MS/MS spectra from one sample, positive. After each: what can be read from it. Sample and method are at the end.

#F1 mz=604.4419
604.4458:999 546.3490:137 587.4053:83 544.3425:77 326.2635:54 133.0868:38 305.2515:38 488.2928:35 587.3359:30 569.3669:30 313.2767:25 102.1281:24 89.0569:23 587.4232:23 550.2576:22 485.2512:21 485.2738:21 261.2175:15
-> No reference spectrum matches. Formula: undetermined. Low-mass fragments fit 133.0868 C6H13O3+, 102.1281 C6H16N+. Commonly read as 133.0868 (polyethylene glycol unit), though other structures fit. Elutes at 100 s.

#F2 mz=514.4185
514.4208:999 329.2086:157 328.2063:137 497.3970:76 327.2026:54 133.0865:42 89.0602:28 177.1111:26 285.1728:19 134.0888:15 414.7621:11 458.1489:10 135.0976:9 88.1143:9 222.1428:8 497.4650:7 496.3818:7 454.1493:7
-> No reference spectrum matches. Formula: undetermined. Low-mass fragments fit 133.0865 C6H13O3+, 89.0602 C4H9O2+. Commonly read as 133.0865 (polyethylene glycol unit), 89.0602 (polyethylene glycol unit), though other structures fit. Elutes at 102 s.

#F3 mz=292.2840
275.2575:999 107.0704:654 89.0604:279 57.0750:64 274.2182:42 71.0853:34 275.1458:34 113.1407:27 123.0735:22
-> [M+NH4]+ of C16H34O3; a weak lead is 2-(2-dodecoxyethoxy)ethanol, CCCCCCCCCCCCOCCOCCO or something close to it. Class: Organooxygen compounds. Confidence 0.69. Elutes at 116 s.
Annotated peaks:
107.0704: C4H11O3+
275.2575: C16H35O3+
Structure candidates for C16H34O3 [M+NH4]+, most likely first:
2-(2-dodecoxyethoxy)ethanol, CCCCCCCCCCCCOCCOCCO: 0.69
something else: 0.31

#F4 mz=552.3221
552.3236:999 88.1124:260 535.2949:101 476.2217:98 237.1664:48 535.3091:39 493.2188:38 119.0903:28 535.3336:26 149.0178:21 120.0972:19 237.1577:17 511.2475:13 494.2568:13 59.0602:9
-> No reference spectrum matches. Formula: undetermined. Losses from the precursor: NH3 to 535.2949. Low-mass fragments fit 88.1124 C5H14N+. Elutes at 117 s.

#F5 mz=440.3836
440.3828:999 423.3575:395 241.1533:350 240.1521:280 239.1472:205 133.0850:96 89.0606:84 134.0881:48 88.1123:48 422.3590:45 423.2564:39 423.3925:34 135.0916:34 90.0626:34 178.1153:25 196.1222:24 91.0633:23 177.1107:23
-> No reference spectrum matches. Formula: undetermined. Losses from the precursor: NH3 to 423.3575. Low-mass fragments fit 135.0916 C8H11N2+, 88.1123 C5H14N+. Elutes at 127 s.

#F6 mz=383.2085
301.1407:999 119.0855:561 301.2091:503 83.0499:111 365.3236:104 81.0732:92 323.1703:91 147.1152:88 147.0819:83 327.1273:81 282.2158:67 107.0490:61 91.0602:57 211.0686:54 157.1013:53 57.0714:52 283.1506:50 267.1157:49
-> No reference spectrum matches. Formula: undetermined. Low-mass fragments fit 157.1013 C12H13+, 119.0855 C9H11+, 83.0499 C5H7O+. Elutes at 134 s.

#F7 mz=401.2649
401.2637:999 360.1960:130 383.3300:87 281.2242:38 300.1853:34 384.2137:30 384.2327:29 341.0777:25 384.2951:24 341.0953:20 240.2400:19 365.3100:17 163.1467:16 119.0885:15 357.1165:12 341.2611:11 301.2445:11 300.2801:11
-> Tentative composition C23H38NaO4+. Another ion of the same compound would help confirm this. Elutes at 138 s.

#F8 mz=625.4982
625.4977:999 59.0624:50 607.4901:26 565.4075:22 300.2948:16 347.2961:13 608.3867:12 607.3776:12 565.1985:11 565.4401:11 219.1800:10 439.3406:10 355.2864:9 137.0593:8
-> Tentative composition C32H69N2O9+. Another ion of the same compound would help confirm this. Elutes at 138 s.

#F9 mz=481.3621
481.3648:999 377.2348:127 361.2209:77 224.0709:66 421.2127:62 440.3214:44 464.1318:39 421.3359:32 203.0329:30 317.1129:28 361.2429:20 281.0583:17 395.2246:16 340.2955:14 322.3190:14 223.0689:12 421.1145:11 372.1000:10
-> Tentative composition C30H50NaO3+. Another ion of the same compound would help confirm this. Elutes at 140 s.

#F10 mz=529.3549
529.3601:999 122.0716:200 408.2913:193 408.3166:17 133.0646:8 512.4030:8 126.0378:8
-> Likely formula C30H49N4O2S ([M]+, ion C30H49N4O2S+). Class: Diazines. Confidence 0.88. Elutes at 143 s.
Annotated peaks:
122.0716: C6H8N3+
529.3601: C30H49N4O2S+ (precursor)
Structure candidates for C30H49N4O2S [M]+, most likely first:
CCCCCCCCC=CCCCCCCCC(=O)OCCc1sc[n+](Cc2cnc(C)nc2N)c1C (in silico): 0.14
something else: 0.86

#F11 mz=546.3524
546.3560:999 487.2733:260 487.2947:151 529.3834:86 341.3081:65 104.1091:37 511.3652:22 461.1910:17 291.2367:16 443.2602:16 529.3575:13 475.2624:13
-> The ion is C26H54NNaO7P+. Elutes at 143 s.

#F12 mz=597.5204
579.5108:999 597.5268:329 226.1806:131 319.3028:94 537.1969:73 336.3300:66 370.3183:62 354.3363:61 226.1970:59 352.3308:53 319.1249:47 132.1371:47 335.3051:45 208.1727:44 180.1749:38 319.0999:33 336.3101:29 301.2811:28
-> Tentative composition C35H69N2O5+. Confidence 0.78. Elutes at 144 s.
Annotated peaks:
226.1806: C13H24NO2+
335.3051: C21H39N2O+
354.3363: C22H44NO2+
579.5108: C35H67N2O4+
597.5268: C35H69N2O5+ (precursor)

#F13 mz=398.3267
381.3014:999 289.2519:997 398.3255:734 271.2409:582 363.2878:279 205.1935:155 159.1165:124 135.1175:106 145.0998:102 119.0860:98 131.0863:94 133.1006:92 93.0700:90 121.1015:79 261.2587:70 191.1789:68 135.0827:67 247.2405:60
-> Likely formula C23H40O4 ([M+NH4]+, ion C23H44NO4+). Class: Glycerolipids. Confidence 0.99. Elutes at 168 s.
Annotated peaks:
93.0700: C7H9+
119.0860: C9H11+
121.1015: C9H13+
131.0863: C10H11+
133.1006: C10H13+
135.1175: C10H15+
159.1165: C12H15+
191.1789: C14H23+
247.2405: C18H31+
261.2587: C19H33+
271.2409: C20H31+
289.2519: C20H33O+
363.2878: C23H39O3+
381.3014: C23H41O4+
398.3255: C23H44NO4+ (precursor)

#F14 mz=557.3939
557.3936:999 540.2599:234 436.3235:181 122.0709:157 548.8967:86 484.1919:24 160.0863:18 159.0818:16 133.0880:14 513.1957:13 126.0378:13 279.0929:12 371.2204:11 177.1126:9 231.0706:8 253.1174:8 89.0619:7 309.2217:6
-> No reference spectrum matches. Formula: undetermined. Low-mass fragments fit 160.0863 C9H10N3+, 122.0709 C6H8N3+. Elutes at 168 s.

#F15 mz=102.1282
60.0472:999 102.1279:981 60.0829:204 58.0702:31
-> Tentative composition C6H16N+. Elutes at 178 s.

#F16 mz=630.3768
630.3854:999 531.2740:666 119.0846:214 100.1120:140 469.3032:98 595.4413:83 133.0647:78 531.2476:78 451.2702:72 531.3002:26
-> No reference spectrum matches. Formula: undetermined. Low-mass fragments fit 119.0846 C9H11+, 100.1120 C6H14N+. Elutes at 182 s.

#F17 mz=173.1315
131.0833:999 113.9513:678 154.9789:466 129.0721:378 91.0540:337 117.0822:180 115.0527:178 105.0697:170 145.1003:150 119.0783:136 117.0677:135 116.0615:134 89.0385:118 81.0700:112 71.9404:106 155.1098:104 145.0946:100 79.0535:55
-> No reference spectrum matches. Formula: undetermined. Losses from the precursor: C2H4 to 145.1003, C5H8 to 105.0697. Low-mass fragments fit 145.1003 C11H13+, 105.0697 C8H9+, 91.0540 C7H7+, 89.0385 C7H5+, 81.0700 C6H9+, 79.0535 C6H7+. Commonly read as 91.0540 (benzyl or tropylium), though other structures fit. Elutes at 183 s.

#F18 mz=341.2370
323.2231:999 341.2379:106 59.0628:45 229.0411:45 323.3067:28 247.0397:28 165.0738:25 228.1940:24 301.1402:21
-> Reads as calcium adduct ion (CaC18H37O3+). Confidence 0.53. Elutes at 196 s.

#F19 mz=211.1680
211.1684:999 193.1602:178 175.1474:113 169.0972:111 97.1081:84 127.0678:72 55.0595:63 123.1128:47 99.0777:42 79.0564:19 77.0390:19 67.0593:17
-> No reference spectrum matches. Formula: undetermined. Losses from the precursor: 2 H2O to 175.1474. Elutes at 198 s.

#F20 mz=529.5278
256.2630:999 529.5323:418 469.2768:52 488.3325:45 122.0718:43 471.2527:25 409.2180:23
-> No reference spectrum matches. Candidate ion formulas, none certain: C32H69N2O3+ (62% of fragment height). Elutes at 200 s.

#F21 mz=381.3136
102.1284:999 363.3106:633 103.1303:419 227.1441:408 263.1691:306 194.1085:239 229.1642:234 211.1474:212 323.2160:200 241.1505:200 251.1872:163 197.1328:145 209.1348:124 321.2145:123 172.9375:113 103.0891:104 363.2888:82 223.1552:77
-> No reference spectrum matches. Formula: undetermined. Low-mass fragments fit 102.1284 C6H16N+. Elutes at 201 s.

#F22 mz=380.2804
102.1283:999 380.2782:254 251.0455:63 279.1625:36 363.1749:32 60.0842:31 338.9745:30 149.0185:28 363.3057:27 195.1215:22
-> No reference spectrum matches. Candidate ion formulas, none certain: C22H38NO4+ (34% of fragment height). Low-mass fragments fit 102.1283 C6H16N+. Elutes at 212 s.

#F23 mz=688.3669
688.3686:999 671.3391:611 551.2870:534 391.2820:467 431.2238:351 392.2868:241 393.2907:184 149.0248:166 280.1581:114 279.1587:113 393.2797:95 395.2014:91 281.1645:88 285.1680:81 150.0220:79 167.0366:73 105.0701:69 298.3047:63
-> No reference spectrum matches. Formula: undetermined. Losses from the precursor: NH3 to 671.3391. Low-mass fragments fit 105.0701 C8H9+. Elutes at 220 s.

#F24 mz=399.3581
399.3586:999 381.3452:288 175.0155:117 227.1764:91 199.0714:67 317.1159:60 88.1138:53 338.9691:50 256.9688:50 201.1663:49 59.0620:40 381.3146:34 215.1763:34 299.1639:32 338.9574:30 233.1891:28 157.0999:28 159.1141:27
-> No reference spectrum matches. Formula: undetermined. Elutes at 234 s.

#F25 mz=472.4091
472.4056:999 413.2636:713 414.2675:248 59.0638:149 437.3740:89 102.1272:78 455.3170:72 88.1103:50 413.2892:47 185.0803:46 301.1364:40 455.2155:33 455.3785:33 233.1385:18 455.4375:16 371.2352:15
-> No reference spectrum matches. Formula: undetermined. Losses from the precursor: H2O + NH3 to 437.3740. Low-mass fragments fit 102.1272 C6H16N+. Elutes at 235 s.

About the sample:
Run type: pooled QC
Method: positive mode QTOF
Title: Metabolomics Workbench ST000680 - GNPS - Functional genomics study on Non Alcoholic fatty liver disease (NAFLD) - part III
